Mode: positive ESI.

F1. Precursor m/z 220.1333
55.0318=9;
64.0163=10;
69.0707=10 <C5H9+ (C8H9NO2 lost)>;
72.0451=11 <C3H6NO+ (C10H12O lost)>;
84.0451=18 <C4H6NO+ (C9H12O lost)>;
84.0807=11 <C5H10N+ (C8H8O2 lost)>;
90.0554=24 <C3H8NO2+ (C10H10 lost)>;
126.0556=24 <C6H8NO2+ (C7H10 lost)>;
128.0707=19 <C6H10NO2+ (C7H8 lost)>;
132.0812=12 <C9H10N+ (C4H8O2 lost)>;
142.0858=25 <C7H12NO2+ (C6H6 lost)>;
146.0962=15 <C10H12N+ (C3H6O2 lost)>;
160.1115=12;
174.0914=39 <C11H12NO+ (C2H6O lost)>;
174.1128=11;
174.1283=14 <C12H16N+ (CH2O2 lost)>;
175.0521=13;
176.1060=12;
178.0865=12 <C10H12NO2+ (C3H6 lost)>;
192.1015=27 <C11H14NO2+ (C2H4 lost)>;
202.0862=31;
202.1057=17;
202.1244=17;
202.1573=13;
203.0815=17;
218.1207=51;
220.1330=999 <C13H18NO2+ precursor>
Result: Best ion formula, uncertain: C13H18NO2+. RT 83 s.

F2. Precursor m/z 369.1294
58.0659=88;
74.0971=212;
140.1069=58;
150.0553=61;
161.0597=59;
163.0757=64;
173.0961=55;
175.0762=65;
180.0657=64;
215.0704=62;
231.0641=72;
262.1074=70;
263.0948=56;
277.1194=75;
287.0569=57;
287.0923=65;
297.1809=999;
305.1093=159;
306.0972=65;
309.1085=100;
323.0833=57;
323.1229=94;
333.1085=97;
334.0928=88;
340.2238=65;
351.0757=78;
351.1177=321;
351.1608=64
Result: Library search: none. No confident formula. Mass differences fit C2H4O2 to 309.1085. Fragments with one fitting formula: 74.0971 C4H12N+. RT 84 s.

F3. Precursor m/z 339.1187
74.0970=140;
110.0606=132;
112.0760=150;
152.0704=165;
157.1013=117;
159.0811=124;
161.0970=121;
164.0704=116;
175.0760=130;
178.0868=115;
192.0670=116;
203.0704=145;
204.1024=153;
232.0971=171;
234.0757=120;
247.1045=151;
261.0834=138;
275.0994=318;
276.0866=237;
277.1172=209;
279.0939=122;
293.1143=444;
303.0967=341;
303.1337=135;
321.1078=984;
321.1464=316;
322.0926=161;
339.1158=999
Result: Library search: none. No confident formula. Mass differences fit NH3 to 322.0926, CH2O2 to 293.1143. Fragments with one fitting formula: 157.1013 C12H13+, 112.0760 C6H10NO+, 110.0606 C6H8NO+, 74.0970 C4H12N+. RT 84 s.

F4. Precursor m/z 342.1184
57.0707=105 <C4H9+>;
69.0342=46 <C4H5O+>;
70.0657=52 <C4H8N+>;
74.0970=999 <C4H12N+>;
84.0816=60 <C5H10N+>;
86.0609=56 <C4H8NO+>;
93.0703=62 <C7H9+>;
100.0762=48 <C5H10NO+>;
109.0657=55 <C7H9O+>;
110.0609=60 <C6H8NO+>;
111.0443=58 <C6H7O2+>;
123.0804=53 <C8H11O+>;
140.0341=54 <C6H6NO3+>;
163.0751=58 <C10H11O2+ (C5H9NO6 lost)>;
191.0705=64 <C11H11O3+ (C4H9NO5 lost)>;
204.1035=57;
206.0820=78 <C11H12NO3+ (C4H8O5 lost)>;
234.0763=52 <C12H12NO4+ (C3H8O4 lost)>;
260.0923=94 <C14H14NO4+ (CH6O4 lost)>;
278.0688=108;
278.1027=133 <C14H16NO5+ (CH2O2 + H2O lost)>;
289.0697=48;
296.0767=55 <C13H14NO7+ (C2H6O lost)>;
296.1127=60;
306.0974=126 <C15H16NO6+ (2 H2O lost)>;
324.0704=78;
324.1094=204 <C15H18NO7+ (H2O lost)>;
342.1138=84
Result: Likely formula C15H19NO8 ([M+H]+, ion C15H20NO8+). RT 84 s.

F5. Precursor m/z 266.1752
74.0970=13 <C4H12N+ (C11H12O3 lost)>;
91.0548=19 <C7H7+ (C8H17NO3 lost)>;
98.0603=11 <C5H8NO+ (C10H16O2 lost)>;
124.0758=15 <C7H10NO+ (C8H14O2 lost)>;
136.0620=13;
178.0863=10 <C10H12NO2+ (C5H12O lost)>;
180.1387=16 <C11H18NO+ (C4H6O2 lost)>;
181.1468=12;
188.0562=31;
190.0858=13;
192.0515=10;
192.1014=13;
198.1127=68 <C10H16NO3+ (C5H8 lost)>;
202.0860=20;
204.1019=14 <C12H14NO2+ (C3H10O lost)>;
206.1172=13 <C12H16NO2+ (C3H8O lost)>;
219.8087=23;
220.0602=13;
220.0973=21;
220.1334=27 <C13H18NO2+ (C2H6O lost)>;
220.1703=15 <C14H22NO+ (CH2O2 lost)>;
222.1501=13 <C13H20NO2+ (C2H4O lost)>;
248.0551=16;
248.0890=48;
248.1291=32;
248.1649=27 <C15H22NO2+ (H2O lost)>;
249.1225=18;
266.1751=999 <C15H24NO3+ precursor>
Result: Likely formula C15H23NO3 ([M+H]+, ion C15H24NO3+). RT 84 s.
Chance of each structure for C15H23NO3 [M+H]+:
Etilefrine pivalate, CCNCC(O)c1cccc(OC(=O)C(C)(C)C)c1 (0.17)
something else (0.83)

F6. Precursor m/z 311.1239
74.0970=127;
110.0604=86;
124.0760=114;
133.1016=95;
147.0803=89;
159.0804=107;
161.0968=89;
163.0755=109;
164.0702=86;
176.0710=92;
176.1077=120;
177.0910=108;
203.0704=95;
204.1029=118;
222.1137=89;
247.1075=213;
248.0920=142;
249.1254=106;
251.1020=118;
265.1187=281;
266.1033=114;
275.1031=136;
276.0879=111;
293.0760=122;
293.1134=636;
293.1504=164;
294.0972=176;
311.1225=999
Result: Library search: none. No confident formula. Mass differences fit NH3 to 294.0972, H2O to 293.1134, CH2O2 to 265.1187, CH2O2 + H2O to 247.1075. Fragments with one fitting formula: 159.0804 C11H11O+, 133.1016 C10H13+, 124.0760 C7H10NO+, 110.0604 C6H8NO+, 74.0970 C4H12N+. RT 85 s.

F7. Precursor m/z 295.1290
69.0343=50 <C4H5O+>;
131.0857=56 <C10H11+ (C4H8N2O5 lost)>;
147.0802=58 <C10H11O+ (C4H8N2O4 lost)>;
161.0607=54 <C10H9O2+ (C4H10N2O3 lost)>;
161.0958=50 <C11H13O+ (C3H6N2O4 lost)>;
162.0910=48 <C10H12NO+ (C4H7NO4 lost)>;
175.0758=55 <C11H11O2+ (C3H8N2O3 lost)>;
188.1068=51 <C12H14NO+ (C2H5NO4 lost)>;
189.0536=59;
190.0863=46 <C11H12NO2+ (C3H7NO3 lost)>;
203.0684=63;
204.1023=48 <C12H14NO2+ (C2H5NO3 lost)>;
206.1172=73 <C12H16NO2+ (C2H3NO3 lost)>;
215.1188=46 <C13H15N2O+ (CH4O4 lost)>;
221.9928=54;
231.1122=53;
232.0970=83 <C13H14NO3+ (CH5NO2 lost)>;
233.1275=108;
235.1060=65;
249.1232=145 <C13H17N2O3+ (CH2O2 lost)>;
250.1064=54;
251.1394=46 <C13H19N2O3+ (CO2 lost)>;
259.1062=89;
277.0818=121;
277.1180=347;
277.1529=60;
278.1022=57 <C14H16NO5+ (NH3 lost)>;
295.1288=999 <C14H19N2O5+ precursor>
Result: The ion is C14H19N2O5+. RT 85 s.

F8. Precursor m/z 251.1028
59.0499=34 <C3H7O+ (C9H8N2O3 lost)>;
105.0703=30 <C8H9+ (C4H6N2O4 lost)>;
119.0861=33 <C9H11+ (C3H4N2O4 lost)>;
131.0848=30;
135.0443=31 <C8H7O2+ (C4H8N2O2 lost)>;
135.0808=34 <C9H11O+ (C3H4N2O3 lost)>;
146.0603=71 <C9H8NO+ (C3H7NO3 lost)>;
148.1120=227 <C10H14N+ (C2HNO4 lost)>;
159.0803=32 <C11H11O+ (CH4N2O3 lost)>;
160.0762=31 <C10H10NO+ (C2H5NO3 lost)>;
163.0743=32;
188.0711=39 <C11H10NO2+ (CH5NO2 lost)>;
189.1393=42;
190.0863=76 <C11H12NO2+ (CH3NO2 lost)>;
205.0506=33 <C11H9O4+ (CH6N2 lost)>;
205.0969=87 <C11H13N2O2+ (CH2O2 lost)>;
205.1339=58;
206.0809=45 <C11H12NO3+ (CH3NO lost)>;
207.1124=82;
215.1176=149;
219.1145=35;
219.1496=42;
223.1086=57 <C11H15N2O3+ (CO lost)>;
233.0559=33;
233.0921=302 <C12H13N2O3+ (H2O lost)>;
233.1286=312;
234.0758=32 <C12H12NO4+ (NH3 lost)>;
251.1030=999 <C12H15N2O4+ precursor>
Result: The ion is C12H15N2O4+. RT 87 s.

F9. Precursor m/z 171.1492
55.0550=93 <C4H7+ (C5H12N2O lost)>;
72.0450=789 <C3H6NO+ (C6H13N lost)>;
82.0657=26;
83.0496=31;
83.0860=218 <C6H11+ (C3H8N2O lost)>;
84.0448=24;
89.0714=999 <C3H9N2O+ (C6H10 lost)>;
111.0440=61;
112.0757=22;
112.1123=30;
125.0599=28;
126.0909=23;
128.0619=36;
129.1021=23;
130.9660=30;
143.0856=44;
148.9772=66;
156.0941=22;
171.1492=878 <C9H19N2O+ precursor>
Result: Likely formula C9H18N2O ([M+H]+, ion C9H19N2O+). RT 88 s.
Chance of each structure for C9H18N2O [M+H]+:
3-Cyclohexyl-1,1-dimethylurea, CN(C)C(=O)NC1CCCCC1 (0.14)
something else (0.86)

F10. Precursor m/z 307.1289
74.0970=99 <C4H12N+>;
84.0813=43 <C5H10N+>;
131.0854=37 <C10H11+ (C5H8N2O5 lost)>;
143.0858=40 <C11H11+ (C4H8N2O5 lost)>;
145.1015=35 <C11H13+ (C4H6N2O5 lost)>;
159.0810=44 <C11H11O+ (C4H8N2O4 lost)>;
173.0595=37 <C11H9O2+ (C4H10N2O3 lost)>;
173.0967=40 <C12H13O+ (C3H6N2O4 lost)>;
187.0753=37 <C12H11O2+ (C3H8N2O3 lost)>;
189.0898=40;
190.0860=40 <C11H12NO2+ (C4H7NO3 lost)>;
200.1065=35;
215.0686=39;
218.1182=35 <C13H16NO2+ (C2H3NO3 lost)>;
244.0980=43 <C14H14NO3+ (CH5NO2 lost)>;
245.1283=86 <C14H17N2O2+ (CH2O3 lost)>;
247.1100=35;
261.0844=43;
261.1230=83;
262.1066=41;
271.1066=37;
275.1028=49 <C14H15N2O4+ (CH4O lost)>;
279.1317=38;
289.0790=65;
289.1181=253;
289.1547=49;
290.1079=35;
307.1295=999 <C15H19N2O5+ precursor>
Result: The ion is C15H19N2O5+. RT 88 s.

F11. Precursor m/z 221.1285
67.0546=20 <C5H7+ (C7H10N2O2 lost)>;
73.0473=135;
91.0584=128;
105.0701=28 <C8H9+ (C4H8N2O2 lost)>;
119.0857=49 <C9H11+ (C3H6N2O2 lost)>;
121.0650=23 <C8H9O+ (C4H8N2O lost)>;
122.0602=22 <C7H8NO+ (C5H9NO lost)>;
133.0646=33 <C9H9O+ (C3H8N2O lost)>;
146.0838=59 <C9H10N2+•>;
147.0804=58 <C10H11O+ (C2H6N2O lost)>;
149.0962=19 <C10H13O+ (C2H4N2O lost)>;
161.0590=39;
161.0953=24;
163.0867=42 <C9H11N2O+ (C3H6O lost)>;
175.0386=22;
175.0750=81 <C11H11O2+ (CH6N2 lost)>;
175.1238=101 <C11H15N2+ (CH2O2 lost)>;
176.0700=33;
176.1072=23 <C11H14NO+ (CH3NO lost)>;
177.1020=24 <C10H13N2O+ (C2H4O lost)>;
179.1183=35 <C10H15N2O+ (C2H2O lost)>;
193.0992=31;
197.9913=46;
203.0833=205;
203.1176=295 <C12H15N2O+ (H2O lost)>;
204.1014=30;
218.1047=84;
221.1289=999 <C12H17N2O2+ precursor>
Result: Likely formula C12H16N2O2 ([M+H]+, ion C12H17N2O2+). RT 89 s.

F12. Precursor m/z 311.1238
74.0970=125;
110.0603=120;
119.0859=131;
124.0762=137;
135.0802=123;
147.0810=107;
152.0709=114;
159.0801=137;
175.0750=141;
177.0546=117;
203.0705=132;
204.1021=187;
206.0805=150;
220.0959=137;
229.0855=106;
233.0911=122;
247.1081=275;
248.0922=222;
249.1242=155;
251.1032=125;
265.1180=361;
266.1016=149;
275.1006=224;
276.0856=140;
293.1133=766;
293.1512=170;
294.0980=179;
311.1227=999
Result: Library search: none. No confident formula. Mass differences fit NH3 to 294.0980, H2O to 293.1133, CH2O2 to 265.1180, CH2O2 + H2O to 247.1081. Fragments with one fitting formula: 152.0709 C8H10NO2+, 124.0762 C7H10NO+, 119.0859 C9H11+, 110.0603 C6H8NO+, 74.0970 C4H12N+. RT 91 s.

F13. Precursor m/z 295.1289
105.0704=63 <C8H9+ (C6H10N2O5 lost)>;
124.0755=68 <C7H10NO+ (C7H9NO4 lost)>;
143.0856=65 <C11H11+ (C3H8N2O5 lost)>;
147.0807=57 <C10H11O+ (C4H8N2O4 lost)>;
159.0804=90 <C11H11O+ (C3H8N2O4 lost)>;
161.0595=61 <C10H9O2+ (C4H10N2O3 lost)>;
162.0915=61 <C10H12NO+ (C4H7NO4 lost)>;
175.0749=83 <C11H11O2+ (C3H8N2O3 lost)>;
188.1066=58 <C12H14NO+ (C2H5NO4 lost)>;
189.0541=69;
190.0861=58 <C11H12NO2+ (C3H7NO3 lost)>;
204.1020=59 <C12H14NO2+ (C2H5NO3 lost)>;
217.0977=68 <C12H13N2O2+ (C2H6O3 lost)>;
220.1729=55;
231.0643=56;
231.1124=100;
232.0964=63;
233.1287=81 <C13H17N2O2+ (CH2O3 lost)>;
249.0852=83;
249.1232=91 <C13H17N2O3+ (CH2O2 lost)>;
259.1063=94;
263.1028=66 <C13H15N2O4+ (CH4O lost)>;
263.1387=73;
277.0806=115;
277.1179=404;
277.1565=117;
278.1021=103 <C14H16NO5+ (NH3 lost)>;
295.1287=999 <C14H19N2O5+ precursor>
Result: Likely formula C14H18N2O5 ([M+H]+, ion C14H19N2O5+). RT 91 s.

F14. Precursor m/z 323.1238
74.0972=111 <C4H12N+>;
109.0648=56 <C7H9O+>;
110.0600=62 <C6H8NO+>;
122.0603=70 <C7H8NO+>;
145.1011=67 <C11H13+ (C4H6N2O6 lost)>;
159.0807=73 <C11H11O+ (C4H8N2O5 lost)>;
164.0711=73 <C9H10NO2+ (C6H9NO4 lost)>;
187.0752=66 <C12H11O2+ (C3H8N2O4 lost)>;
189.0913=76 <C12H13O2+ (C3H6N2O4 lost)>;
190.0860=55 <C11H12NO2+ (C4H7NO4 lost)>;
203.0697=53;
213.0898=58;
216.1006=56;
232.0963=59;
234.1126=70 <C13H16NO3+ (C2H3NO3 lost)>;
259.1052=155 <C11H17NO6+•>;
260.0909=78;
261.1230=111;
263.1025=84 <C13H15N2O4+ (C2H4O2 lost)>;
277.1181=219 <C14H17N2O4+ (CH2O2 lost)>;
278.1024=52 <C14H16NO5+ (CH3NO lost)>;
279.1344=64 <C14H19N2O4+ (CO2 lost)>;
287.1016=124;
291.1353=79;
305.1124=459;
305.1505=175;
306.0970=71;
323.1229=999 <C15H19N2O6+ precursor>
Result: The ion is C15H19N2O6+. RT 91 s.

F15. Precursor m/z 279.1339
105.0702=22 <C8H9+ (C6H10N2O4 lost)>;
110.0598=21 <C6H8NO+ (C8H11NO3 lost)>;
131.0858=24 <C10H11+ (C4H8N2O4 lost)>;
147.0804=29 <C10H11O+ (C4H8N2O3 lost)>;
159.0801=31 <C11H11O+ (C3H8N2O3 lost)>;
161.0951=24;
162.0911=27 <C10H12NO+ (C4H7NO3 lost)>;
163.0735=26;
163.0868=71 <C9H11N2O+ (C5H8O3 lost)>;
187.0742=24;
188.0939=49;
190.1220=24;
201.1019=27 <C12H13N2O+ (C2H6O3 lost)>;
215.0702=28 <C13H11O3+ (CH8N2O lost)>;
216.1013=26;
218.2575=52;
229.0969=23 <C13H13N2O2+ (CH6O2 lost)>;
233.0891=23;
233.1285=51 <C13H17N2O2+ (CH2O2 lost)>;
234.1113=28;
235.1446=25 <C13H19N2O2+ (CO2 lost)>;
243.1135=22 <C14H15N2O2+ (2 H2O lost)>;
247.1078=354 <C13H15N2O3+ (CH4O lost)>;
251.1031=21 <C12H15N2O4+ (C2H4 lost)>;
261.0873=43;
261.1229=196;
262.1066=24;
279.1344=999 <C14H19N2O4+ precursor>
Result: Best ion formula, uncertain: C14H19N2O4+. RT 93 s.

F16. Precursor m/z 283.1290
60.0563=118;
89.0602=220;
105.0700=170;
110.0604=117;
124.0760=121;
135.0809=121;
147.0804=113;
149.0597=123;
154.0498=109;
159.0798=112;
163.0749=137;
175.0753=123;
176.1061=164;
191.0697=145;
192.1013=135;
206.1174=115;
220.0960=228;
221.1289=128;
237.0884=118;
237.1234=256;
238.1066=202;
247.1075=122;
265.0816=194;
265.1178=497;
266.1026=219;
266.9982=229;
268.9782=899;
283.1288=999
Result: Best ion formula, uncertain: C13H19N2O5+. RT 94 s.

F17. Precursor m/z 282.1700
70.0657=17 <C4H8N+>;
74.0970=34 <C4H12N+>;
84.0812=28 <C5H10N+ (C10H14O4 lost)>;
93.0702=17 <C7H9+ (C8H15NO4 lost)>;
109.0650=15 <C7H9O+ (C8H15NO3 lost)>;
110.0605=22 <C6H8NO+ (C9H16O3 lost)>;
124.0762=18 <C7H10NO+ (C8H14O3 lost)>;
147.0802=15 <C10H11O+ (C5H13NO3 lost)>;
150.0914=27 <C9H12NO+ (C6H12O3 lost)>;
152.0706=19 <C8H10NO2+ (C7H14O2 lost)>;
175.0743=16;
176.0707=19;
190.0866=35;
192.1026=28 <C11H14NO2+ (C4H10O2 lost)>;
202.0878=16 <C12H12NO2+ (C3H12O2 lost)>;
208.0974=17 <C11H14NO3+ (C4H10O lost)>;
208.1332=20 <C12H18NO2+ (C3H6O2 lost)>;
218.0810=22;
220.0968=23 <C12H14NO3+ (C3H10O lost)>;
220.1317=15;
221.2675=31;
236.0920=40;
236.1651=17 <C14H22NO2+ (CH2O2 lost)>;
246.0765=20;
264.0882=62;
264.1265=41;
264.1611=21 <C15H22NO3+ (H2O lost)>;
282.1702=999 <C15H24NO4+ precursor>
Result: Likely formula C15H23NO4 ([M+H]+, ion C15H24NO4+). RT 95 s.

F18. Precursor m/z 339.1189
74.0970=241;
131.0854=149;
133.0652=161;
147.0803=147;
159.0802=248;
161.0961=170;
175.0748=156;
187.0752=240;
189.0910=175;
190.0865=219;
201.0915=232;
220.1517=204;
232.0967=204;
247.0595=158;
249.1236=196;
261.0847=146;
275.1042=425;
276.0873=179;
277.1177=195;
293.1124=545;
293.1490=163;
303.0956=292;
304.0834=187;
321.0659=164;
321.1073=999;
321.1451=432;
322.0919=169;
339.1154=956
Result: Likely formula C15H18N2O7 ([M+H]+, ion C15H19N2O7+). RT 95 s.

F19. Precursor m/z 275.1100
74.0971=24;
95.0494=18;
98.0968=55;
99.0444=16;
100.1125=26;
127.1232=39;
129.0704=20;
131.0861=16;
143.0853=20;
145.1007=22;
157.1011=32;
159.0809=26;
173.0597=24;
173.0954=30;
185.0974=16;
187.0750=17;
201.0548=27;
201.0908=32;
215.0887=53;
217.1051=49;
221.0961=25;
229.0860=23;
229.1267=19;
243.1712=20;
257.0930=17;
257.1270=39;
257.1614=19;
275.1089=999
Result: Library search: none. No confident formula. Mass differences fit C2H4O2 to 215.0887. Fragments with one fitting formula: 131.0861 C10H11+, 129.0704 C10H9+, 127.1232 C7H15N2+, 100.1125 C6H14N+, 99.0444 C5H7O2+, 98.0968 C6H12N+, 95.0494 C6H7O+, 74.0971 C4H12N+. RT 96 s.

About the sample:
Source given for the study: environmental samples
MS platform: Q Exactive HF
Preparation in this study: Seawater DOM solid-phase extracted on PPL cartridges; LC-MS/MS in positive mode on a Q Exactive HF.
Setting: incubation experiment E3
Extract: PPL solid-phase extraction
Method: LC-MS/MS positive mode, Q Exactive HF
Material: seawater dissolved organic matter
Dataset: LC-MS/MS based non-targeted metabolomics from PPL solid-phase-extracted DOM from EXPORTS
Tags: DOM, LC-MS/MS
